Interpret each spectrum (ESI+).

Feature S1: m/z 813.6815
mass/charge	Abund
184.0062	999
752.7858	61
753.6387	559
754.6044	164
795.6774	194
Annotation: Tentatively the lipid SM 42:2;O2 (C47H93N2O6P, [M+H]+). A better scan would help confirm this. Eluted at 23.6 min.

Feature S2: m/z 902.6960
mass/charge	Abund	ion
183.9942	999
592.5175	69
603.4506	50	C37H64O4P+
719.7495	53
782.5950	49
841.6724	91
842.6508	759	C52H91O6P+•
843.6196	435
844.6174	41	C50H87NO7P+ loss of C4H10
Annotation: Likely the lipid PC O-46:7 (C54H96NO7P, [M+H]+). A better scan would help confirm this. Eluted at 23.6 min.

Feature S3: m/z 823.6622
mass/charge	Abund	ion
146.9819	160	C2H5NaO4P+
640.6004	999
641.6039	355
764.5937	466	C43H84NNaO6P+ loss of C3H9N
765.5958	182
Annotation: Ion C46H93N2NaO6P+, likely [M+Na]+ of C46H93N2O6P; structure open. Likely class: Sphingolipids. Eluted at 23.6 min.

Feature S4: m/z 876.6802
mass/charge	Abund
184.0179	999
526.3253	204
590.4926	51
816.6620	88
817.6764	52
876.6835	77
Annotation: Best ion formula, uncertain: C52H95NO7P+. A better scan would help confirm this. Some main peaks are unassigned, so the spectrum may be mixed. Eluted at 23.7 min.

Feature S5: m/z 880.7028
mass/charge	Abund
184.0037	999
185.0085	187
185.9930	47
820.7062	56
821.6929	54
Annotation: Tentatively the lipid PC 44:3 (C52H98NO8P, [M+H-H2O]+). The selected precursor is its M+2 isotope peak. Eluted at 23.8 min.

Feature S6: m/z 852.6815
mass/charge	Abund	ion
184.0125	999
792.6273	138	C47H87NO6P+ loss of C3H8O
793.6219	77
Annotation: Likely the lipid PC O-42:4 (C50H94NO7P, [M+H]+). A better scan would help confirm this. Eluted at 23.8 min.

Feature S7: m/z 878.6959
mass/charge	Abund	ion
184.0390	999	C11H6NO2+
592.5270	47	C37H70NO4+
818.7026	234
819.6600	127	C50H92O6P+ loss of C2H5NO
878.7031	68	C52H97NO7P+ (precursor)
Annotation: Ion C52H97NO7P+, likely [M+H]+ of C52H96NO7P; structure open. A better scan would help confirm this. Eluted at 23.9 min.

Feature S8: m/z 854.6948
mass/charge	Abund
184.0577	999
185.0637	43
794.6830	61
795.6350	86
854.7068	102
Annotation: Best ion formula, uncertain: C50H97NO7P+. A better scan would help confirm this. Eluted at 24.0 min.

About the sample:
Mass spectrometer: LTQ Velos ETD
Run type: pooled QC
Method: LC-MS/MS lipidomics positive mode
Study: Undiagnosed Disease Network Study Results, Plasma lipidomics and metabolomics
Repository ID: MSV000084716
